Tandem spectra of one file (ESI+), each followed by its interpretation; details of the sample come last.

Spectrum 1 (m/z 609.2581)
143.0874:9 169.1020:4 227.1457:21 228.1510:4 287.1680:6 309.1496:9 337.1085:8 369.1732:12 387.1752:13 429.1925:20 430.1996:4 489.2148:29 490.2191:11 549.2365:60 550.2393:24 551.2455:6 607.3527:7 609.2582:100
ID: Ion C28H42NaO13+, likely [M+Na]+ of C28H42O13; structure open. A better scan would help confirm this. tR 315 s.
Assigned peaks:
  143.0874 = C11H11+
  169.1020 = C13H13+
  227.1457 = C16H19O+
  287.1680 = C18H23O3+
  337.1085 = C11H22NaO10+
  369.1732 = C15H29O10+
  387.1752 = C20H28NaO6+
  429.1925 = C22H30NaO7+
  609.2582 = precursor

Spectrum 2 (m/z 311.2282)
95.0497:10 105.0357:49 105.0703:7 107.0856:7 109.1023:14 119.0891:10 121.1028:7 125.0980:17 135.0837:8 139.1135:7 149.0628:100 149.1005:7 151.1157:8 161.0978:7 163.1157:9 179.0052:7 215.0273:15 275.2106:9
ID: By mass alone: 121.1028 C9H13+, 109.1023 C8H13+. tR 295 s.

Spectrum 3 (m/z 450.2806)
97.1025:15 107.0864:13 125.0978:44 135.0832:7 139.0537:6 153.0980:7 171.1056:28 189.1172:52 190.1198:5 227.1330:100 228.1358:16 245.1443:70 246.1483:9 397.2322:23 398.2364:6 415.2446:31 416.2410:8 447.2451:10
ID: Precursor loses H2O + NH3 to 415.2446. By mass alone: 107.0864 C8H11+, 97.1025 C7H13+. tR 293 s.

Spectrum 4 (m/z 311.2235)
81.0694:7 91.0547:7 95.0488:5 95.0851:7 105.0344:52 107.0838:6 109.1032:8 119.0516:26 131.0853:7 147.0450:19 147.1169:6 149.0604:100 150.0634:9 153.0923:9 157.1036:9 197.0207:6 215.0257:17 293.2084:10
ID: The ion is C18H31O4+. A better scan would help confirm this. tR 328 s.
Assigned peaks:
  81.0694 = C6H9+
  91.0547 = C7H7+
  95.0488 = C6H7O+
  95.0851 = C7H11+
  105.0344 = C7H5O+
  109.1032 = C8H13+
  131.0853 = C10H11+
  147.0450 = C9H7O2+
  147.1169 = C11H15+
  149.0604 = C9H9O2+
  153.0923 = C9H13O2+
  293.2084 = C18H29O3+ loss of H2O

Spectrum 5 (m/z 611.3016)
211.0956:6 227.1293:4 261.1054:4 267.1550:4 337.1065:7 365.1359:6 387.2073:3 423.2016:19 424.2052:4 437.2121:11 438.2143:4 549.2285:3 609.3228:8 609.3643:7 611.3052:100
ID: Best ion formula, uncertain: C29H48NaO12+. tR 339 s.
Assigned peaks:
  227.1293 = C12H19O4+
  267.1550 = C13H24NaO4+
  437.2121 = C21H34NaO8+
  611.3052 = precursor

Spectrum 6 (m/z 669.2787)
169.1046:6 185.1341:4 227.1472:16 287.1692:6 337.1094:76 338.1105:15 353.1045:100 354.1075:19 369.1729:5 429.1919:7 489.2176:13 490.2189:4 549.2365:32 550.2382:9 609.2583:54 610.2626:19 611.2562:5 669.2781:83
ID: Best ion formula, uncertain: C30H46NaO15+. tR 315 s.
Assigned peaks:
  185.1341 = C14H17+
  369.1729 = C15H29O10+
  429.1919 = C22H30NaO7+
  489.2176 = C19H37O14+
  669.2781 = precursor

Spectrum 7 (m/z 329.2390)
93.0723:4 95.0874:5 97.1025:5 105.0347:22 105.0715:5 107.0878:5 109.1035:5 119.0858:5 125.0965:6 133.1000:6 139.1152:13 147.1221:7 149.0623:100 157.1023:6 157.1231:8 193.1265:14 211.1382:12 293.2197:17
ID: Precursor loses 2 H2O to 293.2197. By mass alone: 95.0874 C7H11+. tR 300 s.

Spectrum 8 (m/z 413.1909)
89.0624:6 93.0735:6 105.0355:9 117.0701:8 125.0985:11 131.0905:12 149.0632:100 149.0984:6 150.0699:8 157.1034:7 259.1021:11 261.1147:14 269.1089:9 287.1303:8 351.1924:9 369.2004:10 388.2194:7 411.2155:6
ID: Tentative formulas, best first: C23H29N2O3S+ 0.09. tR 287 s.

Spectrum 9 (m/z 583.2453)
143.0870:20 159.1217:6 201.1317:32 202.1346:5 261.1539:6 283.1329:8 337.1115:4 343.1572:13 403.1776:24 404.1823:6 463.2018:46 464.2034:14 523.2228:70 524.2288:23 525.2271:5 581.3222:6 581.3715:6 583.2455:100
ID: Best ion formula, uncertain: C28H39O13+. A better scan would help confirm this. tR 303 s.
Assigned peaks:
  143.0870 = C11H11+
  283.1329 = C18H19O3+
  337.1115 = C13H21O10+
  403.1776 = C22H27O7+
  463.2018 = C24H31O9+
  523.2228 = C26H35O11+ loss of C2H4O2
  583.2455 = precursor

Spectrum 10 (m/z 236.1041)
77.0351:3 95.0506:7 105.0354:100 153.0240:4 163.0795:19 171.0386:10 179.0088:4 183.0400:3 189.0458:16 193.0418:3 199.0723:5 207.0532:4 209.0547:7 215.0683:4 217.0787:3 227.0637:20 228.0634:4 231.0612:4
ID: Tentative formulas, best first: C11H14N3O3+ 0.14. tR 293 s.

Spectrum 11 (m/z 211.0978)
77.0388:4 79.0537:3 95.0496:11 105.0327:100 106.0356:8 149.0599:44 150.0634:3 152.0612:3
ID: Likely 2-(2-Hydroxyethoxy)ethyl benzoate, O=C(OCCOCCO)c1ccccc1 (C11H14O4, [M+H]+). tR 332 s.
Chance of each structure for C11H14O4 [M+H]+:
  2-(2-Hydroxyethoxy)ethyl benzoate, O=C(OCCOCCO)c1ccccc1 (0.75)
  none of these (0.25)
Assigned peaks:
  77.0388 = C6H5+ phenyl
  95.0496 = C6H7O+
  105.0327 = C7H5O+ benzoyl
  149.0599 = C9H9O2+ (piece *CCOC(=O)c1ccccc1)

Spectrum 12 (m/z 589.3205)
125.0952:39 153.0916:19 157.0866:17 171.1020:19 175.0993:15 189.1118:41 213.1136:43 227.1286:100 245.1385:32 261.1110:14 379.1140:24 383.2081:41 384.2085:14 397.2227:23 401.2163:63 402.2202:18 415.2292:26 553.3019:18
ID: Best ion formula, uncertain: C29H49O12+. tR 338 s.
Assigned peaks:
  125.0952 = C8H13O+
  153.0916 = C9H13O2+
  157.0866 = C8H13O3+
  171.1020 = C9H15O3+
  189.1118 = C9H17O4+
  213.1136 = C11H17O4+
  227.1286 = C12H19O4+
  245.1385 = C12H21O5+
  261.1110 = C15H17O4+
  383.2081 = C20H31O7+
  397.2227 = C21H33O7+
  401.2163 = C20H33O8+
  415.2292 = C21H35O8+
  553.3019 = C29H45O10+ loss of 2 H2O

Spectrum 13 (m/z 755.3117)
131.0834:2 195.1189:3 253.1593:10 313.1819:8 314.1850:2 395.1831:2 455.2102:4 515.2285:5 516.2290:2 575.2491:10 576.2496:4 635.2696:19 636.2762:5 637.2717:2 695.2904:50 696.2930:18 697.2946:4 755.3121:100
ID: Best ion formula, uncertain: C34H52NaO17+. tR 330 s.
Assigned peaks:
  195.1189 = C15H15+
  313.1819 = C20H25O3+
  575.2491 = C28H40NaO11+
  695.2904 = C32H48NaO15+ loss of C2H4O2
  755.3121 = precursor

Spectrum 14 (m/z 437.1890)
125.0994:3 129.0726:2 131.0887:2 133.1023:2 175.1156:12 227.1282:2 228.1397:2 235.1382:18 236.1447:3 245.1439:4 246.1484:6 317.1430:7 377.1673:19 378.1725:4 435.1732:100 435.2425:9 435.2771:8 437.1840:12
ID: Precursor loses C2H4O2 to 377.1673. Tentative formulas, best first: C25H29N2O3S+ 0.08. tR 288 s.

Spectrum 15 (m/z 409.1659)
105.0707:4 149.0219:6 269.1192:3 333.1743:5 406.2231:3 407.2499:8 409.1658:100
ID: Best ion formula, uncertain: C22H26NaO6+. A better scan would help confirm this. tR 320 s.

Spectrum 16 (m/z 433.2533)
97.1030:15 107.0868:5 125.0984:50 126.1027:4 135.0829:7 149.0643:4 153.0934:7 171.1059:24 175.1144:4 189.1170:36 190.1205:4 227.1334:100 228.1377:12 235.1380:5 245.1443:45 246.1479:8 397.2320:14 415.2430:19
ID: Precursor loses H2O to 415.2430, 2 H2O to 397.2320. By mass alone: 107.0868 C8H11+, 97.1030 C7H13+. tR 292 s.

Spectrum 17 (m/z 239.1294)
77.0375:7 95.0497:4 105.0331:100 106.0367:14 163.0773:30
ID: Ion C13H19O4+, likely [M+H]+ of C13H18O4; structure open. tR 330 s.
Chance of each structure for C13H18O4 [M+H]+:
  1-(2-hydroxypropoxy)propan-2-yl benzoate, CC(O)COCC(C)OC(=O)c1ccccc1 (0.08)
  2-(2-hydroxypropoxy)propyl benzoate, CC(O)COC(C)COC(=O)c1ccccc1 (0.06)
  3-(3-hydroxypropoxy)propyl benzoate, O=C(OCCCOCCCO)c1ccccc1 (0.06)
  1-(1-hydroxypropan-2-yloxy)propan-2-yl benzoate, CC(CO)OCC(C)OC(=O)c1ccccc1 (0.03)
  2-(1-hydroxypropan-2-yloxy)propyl benzoate, CC(CO)OC(C)COC(=O)c1ccccc1 (0.03)
  none of these (0.74)
Assigned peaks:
  77.0375 = C6H5+
  95.0497 = C6H7O+
  105.0331 = C7H5O+
  163.0773 = C10H11O2+ loss of C3H8O2

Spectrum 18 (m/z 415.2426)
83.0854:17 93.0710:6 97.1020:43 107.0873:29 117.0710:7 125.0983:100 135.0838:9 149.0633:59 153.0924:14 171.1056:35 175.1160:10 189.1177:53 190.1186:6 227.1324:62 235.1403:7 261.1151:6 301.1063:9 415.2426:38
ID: Best ion formula, uncertain: C23H36NaO5+. This ion alone may not settle the call. Some main peaks are unassigned, so the spectrum may be mixed. tR 292 s.

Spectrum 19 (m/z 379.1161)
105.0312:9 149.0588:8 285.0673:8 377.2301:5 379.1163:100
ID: Ion C20H20NaO6+, likely [M+Na]+ of C20H20O6; structure open. tR 335 s.
Assigned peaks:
  105.0312 = C5H6NaO+
  379.1163 = precursor

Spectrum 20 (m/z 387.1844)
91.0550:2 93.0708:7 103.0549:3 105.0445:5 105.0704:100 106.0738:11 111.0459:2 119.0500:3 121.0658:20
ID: [M+H]+ of C22H26O6; best candidate, uncertain: Cc1ccc(C2OC3COC(c4ccc(C)cc4)OC3C(C(O)CO)O2)cc1. tR 317 s.
Chance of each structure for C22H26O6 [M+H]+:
  Cc1ccc(C2OC3COC(c4ccc(C)cc4)OC3C(C(O)CO)O2)cc1 (0.51)
  Cc1ccc(C2OCC(C3OC(c4ccc(C)cc4)OC3C(O)CO)O2)cc1 (0.05)
  Cc1ccc(C2OCC(C(O)C(O)C3COC(c4ccc(C)cc4)O3)O2)cc1 (0.04)
  none of these (0.40)
Assigned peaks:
  93.0708 = C7H9+
  105.0704 = C8H9+
  121.0658 = C8H9O+

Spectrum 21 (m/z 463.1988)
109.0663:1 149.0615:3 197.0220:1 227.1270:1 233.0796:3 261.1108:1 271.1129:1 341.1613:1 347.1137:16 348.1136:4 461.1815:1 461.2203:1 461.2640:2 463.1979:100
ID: Ion C22H32NaO9+, likely [M+Na]+ of C22H32O9; structure open. A better scan would help confirm this. tR 319 s.
Assigned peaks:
  109.0663 = C7H9O+
  149.0615 = C9H9O2+
  271.1129 = C11H20NaO6+
  347.1137 = C16H20NaO7+
  463.1979 = precursor

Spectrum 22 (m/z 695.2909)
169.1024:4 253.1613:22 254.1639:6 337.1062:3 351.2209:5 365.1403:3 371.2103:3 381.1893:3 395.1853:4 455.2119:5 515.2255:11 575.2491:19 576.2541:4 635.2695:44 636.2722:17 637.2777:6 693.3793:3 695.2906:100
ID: Best ion formula, uncertain: C32H48NaO15+. A better scan would help confirm this. tR 329 s.
Assigned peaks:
  169.1024 = C13H13+
  253.1613 = C18H21O+
  351.2209 = C20H31O5+
  371.2103 = C19H31O7+
  515.2255 = C26H36NaO9+
  635.2695 = C30H44NaO13+ loss of C2H4O2
  695.2906 = precursor

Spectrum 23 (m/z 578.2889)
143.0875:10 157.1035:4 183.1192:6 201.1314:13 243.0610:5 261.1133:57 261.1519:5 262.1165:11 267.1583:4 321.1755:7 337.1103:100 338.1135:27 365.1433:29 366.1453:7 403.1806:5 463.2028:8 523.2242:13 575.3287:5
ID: Best ion formula, uncertain: C26H44NO13+. A better scan would help confirm this. tR 306 s.
Assigned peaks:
  143.0875 = C11H11+
  183.1192 = C14H15+
  261.1133 = C15H17O4+
  337.1103 = C13H21O10+
  365.1433 = C15H25O10+
  403.1806 = C15H31O12+

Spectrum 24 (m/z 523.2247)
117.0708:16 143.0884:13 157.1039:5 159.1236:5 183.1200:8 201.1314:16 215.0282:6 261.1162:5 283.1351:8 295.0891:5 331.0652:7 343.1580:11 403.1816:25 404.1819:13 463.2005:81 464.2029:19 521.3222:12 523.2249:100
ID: Precursor loses C2H4O2 to 463.2005, C6H12O6 to 343.1580. tR 301 s.

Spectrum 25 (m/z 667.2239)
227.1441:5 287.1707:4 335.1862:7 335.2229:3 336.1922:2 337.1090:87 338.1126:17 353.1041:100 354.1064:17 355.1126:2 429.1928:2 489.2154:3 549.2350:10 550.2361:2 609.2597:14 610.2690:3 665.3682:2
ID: Tentative formulas, best first: C31H39O16+ 0.58. Top candidate: [M+H]+ of C31H38O16. Assuming C31H39O16+: fragment formulas: 549.2350 C28H37O11+, 353.1041 C20H17O6+, 337.1090 C20H17O5+, 335.1862 C19H27O5+, 227.1441 C16H19O+. tR 314 s.

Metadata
Organism: Homo sapiens
Mass spectrometer: maXis
Preparation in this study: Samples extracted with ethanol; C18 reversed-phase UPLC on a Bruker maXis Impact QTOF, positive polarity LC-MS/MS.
Material: skin swab
Clinical group: healthy late preterm infant
Method: C18 RP-UPLC maXis Impact positive mode
Keywords: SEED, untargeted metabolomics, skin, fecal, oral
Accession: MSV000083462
